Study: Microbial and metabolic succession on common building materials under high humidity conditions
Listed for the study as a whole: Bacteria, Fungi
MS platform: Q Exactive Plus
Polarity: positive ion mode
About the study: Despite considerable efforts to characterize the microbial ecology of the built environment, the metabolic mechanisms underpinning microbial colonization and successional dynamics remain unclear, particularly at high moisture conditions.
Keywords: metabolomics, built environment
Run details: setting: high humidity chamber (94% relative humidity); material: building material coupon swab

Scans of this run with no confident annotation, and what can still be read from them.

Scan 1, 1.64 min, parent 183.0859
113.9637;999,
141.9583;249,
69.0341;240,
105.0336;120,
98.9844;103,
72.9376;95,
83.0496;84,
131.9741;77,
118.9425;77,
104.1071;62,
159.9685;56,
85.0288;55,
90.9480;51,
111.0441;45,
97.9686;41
Fragments: 111.0441 C6H7O2+, 85.0288 C4H5O2+, 83.0496 C5H7O+, 69.0341 C4H5O+. The ion is C6H15O6+. Much of the strong signal is not assigned to this ion.

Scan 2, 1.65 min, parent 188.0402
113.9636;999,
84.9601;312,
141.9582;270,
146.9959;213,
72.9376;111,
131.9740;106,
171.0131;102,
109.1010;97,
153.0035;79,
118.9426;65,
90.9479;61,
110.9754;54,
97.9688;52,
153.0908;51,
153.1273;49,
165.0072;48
Losses from the precursor: NH3 to 171.0131.

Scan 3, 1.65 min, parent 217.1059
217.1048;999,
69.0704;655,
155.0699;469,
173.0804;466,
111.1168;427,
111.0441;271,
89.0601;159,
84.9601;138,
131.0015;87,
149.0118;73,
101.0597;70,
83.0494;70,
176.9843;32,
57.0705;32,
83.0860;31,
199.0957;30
Formula candidates: C10H17O5+ (79% of fragment height); C9H14N4NaO+ (51% of fragment height). If right, neutral C10H16O5, [M+H]+. If C10H17O5+: peaks explained: 155.0699 C8H11O3+, 69.0704 C5H9+. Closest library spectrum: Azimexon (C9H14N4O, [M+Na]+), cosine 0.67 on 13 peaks; too weak to name it.

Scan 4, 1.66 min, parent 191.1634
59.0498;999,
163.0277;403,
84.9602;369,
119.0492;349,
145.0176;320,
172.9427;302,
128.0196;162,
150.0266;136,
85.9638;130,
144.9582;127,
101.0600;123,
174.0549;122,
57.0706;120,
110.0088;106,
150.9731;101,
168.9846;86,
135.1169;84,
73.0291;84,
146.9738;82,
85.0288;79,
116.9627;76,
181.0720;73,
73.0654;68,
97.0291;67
Peaks explained: 101.0600 C5H9O2+, 59.0498 C3H7O+. Ion formula probably C10H23O3+. Much of the strong signal is not assigned to this ion.

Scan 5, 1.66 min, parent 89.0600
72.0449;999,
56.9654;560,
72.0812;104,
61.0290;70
The ion is C4H9O2+. This scan alone may not settle the call. Much of the strong signal is not assigned to this ion.

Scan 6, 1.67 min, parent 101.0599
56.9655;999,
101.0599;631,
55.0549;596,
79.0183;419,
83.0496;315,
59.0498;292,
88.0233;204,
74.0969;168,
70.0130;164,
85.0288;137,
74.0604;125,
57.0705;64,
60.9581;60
Losses from the precursor: H2O to 83.0496, C2H2O to 59.0498, CH2O2 to 55.0549. The ion is C5H9O2+. This scan alone may not settle the call.

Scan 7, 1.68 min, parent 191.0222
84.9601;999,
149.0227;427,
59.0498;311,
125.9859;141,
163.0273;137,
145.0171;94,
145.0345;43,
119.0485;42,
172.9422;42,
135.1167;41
Likely calcium adduct ion: CaC5H11O5+.

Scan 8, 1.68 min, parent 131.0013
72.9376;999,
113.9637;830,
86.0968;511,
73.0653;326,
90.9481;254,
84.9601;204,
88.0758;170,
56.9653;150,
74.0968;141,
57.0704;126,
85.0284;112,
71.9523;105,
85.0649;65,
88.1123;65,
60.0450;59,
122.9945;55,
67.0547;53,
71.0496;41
Losses from the precursor: C2H6O to 84.9601.

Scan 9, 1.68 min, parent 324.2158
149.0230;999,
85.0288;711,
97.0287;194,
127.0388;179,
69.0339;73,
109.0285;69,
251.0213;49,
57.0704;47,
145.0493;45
Ion C18H30NO4+, likely [M+NH4]+ of C18H26O4; structure open. Class: Benzene and substituted derivatives. This scan alone may not settle the call.
Candidates for C18H26O4 [M+NH4]+, with the chance of each: 0.30 Dipentyl phthalate, CCCCCOC(=O)c1ccccc1C(=O)OCCCCC; 0.70 not listed

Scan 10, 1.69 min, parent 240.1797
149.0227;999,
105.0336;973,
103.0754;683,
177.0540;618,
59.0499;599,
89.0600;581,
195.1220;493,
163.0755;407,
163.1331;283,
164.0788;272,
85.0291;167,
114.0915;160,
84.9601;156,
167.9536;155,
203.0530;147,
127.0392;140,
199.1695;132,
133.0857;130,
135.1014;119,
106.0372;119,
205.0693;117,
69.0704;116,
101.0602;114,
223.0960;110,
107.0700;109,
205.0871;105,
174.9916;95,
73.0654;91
Losses from the precursor: C2H7N to 195.1220. Peaks explained: 103.0754 C5H11O2+, 89.0600 C4H9O2+, 59.0499 C3H7O+. The ion is C10H26NO5+.

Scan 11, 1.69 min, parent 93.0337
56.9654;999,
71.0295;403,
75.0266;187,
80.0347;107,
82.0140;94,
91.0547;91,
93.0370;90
Ion formula probably C6H5O+. Another ion of the same compound would help confirm this. Much of the strong signal is not assigned to this ion.

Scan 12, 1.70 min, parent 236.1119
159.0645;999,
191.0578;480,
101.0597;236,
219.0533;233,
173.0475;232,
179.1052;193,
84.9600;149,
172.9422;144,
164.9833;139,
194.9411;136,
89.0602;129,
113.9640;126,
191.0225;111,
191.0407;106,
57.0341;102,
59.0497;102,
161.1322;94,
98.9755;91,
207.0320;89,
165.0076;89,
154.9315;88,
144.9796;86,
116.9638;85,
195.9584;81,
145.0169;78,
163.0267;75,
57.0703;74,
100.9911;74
Fragment formulas: 159.0645 C7H11O4+, 101.0597 C5H9O2+, 89.0602 C4H9O2+, 57.0341 C3H5O+. [M+NH4]+ of C9H14O6; best candidate, uncertain: triacetin, CC(=O)OCC(COC(C)=O)OC(C)=O.

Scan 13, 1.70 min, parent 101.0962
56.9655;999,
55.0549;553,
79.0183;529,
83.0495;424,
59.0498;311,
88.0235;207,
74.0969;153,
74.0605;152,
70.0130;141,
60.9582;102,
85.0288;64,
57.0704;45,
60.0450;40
Losses from the precursor: C3H6 to 59.0498, C2H6O to 55.0549. Ion formula probably C6H13O+. This scan alone may not settle the call. Much of the strong signal is not assigned to this ion.

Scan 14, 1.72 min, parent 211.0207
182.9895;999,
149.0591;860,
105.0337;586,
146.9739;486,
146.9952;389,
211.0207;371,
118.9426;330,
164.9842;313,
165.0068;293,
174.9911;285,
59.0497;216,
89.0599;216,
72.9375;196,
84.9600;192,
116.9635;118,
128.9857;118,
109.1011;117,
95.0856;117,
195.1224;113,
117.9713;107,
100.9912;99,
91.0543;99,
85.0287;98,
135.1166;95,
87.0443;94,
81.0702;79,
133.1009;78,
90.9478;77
Losses from the precursor: C2H4 to 182.9895. Small ions: 87.0443 C4H7O2+, 85.0287 C4H5O2+, 59.0497 C3H7O+.

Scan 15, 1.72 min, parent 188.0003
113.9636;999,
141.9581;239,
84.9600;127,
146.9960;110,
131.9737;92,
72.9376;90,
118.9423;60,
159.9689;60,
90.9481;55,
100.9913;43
Likely inorganic or metal-containing ion.
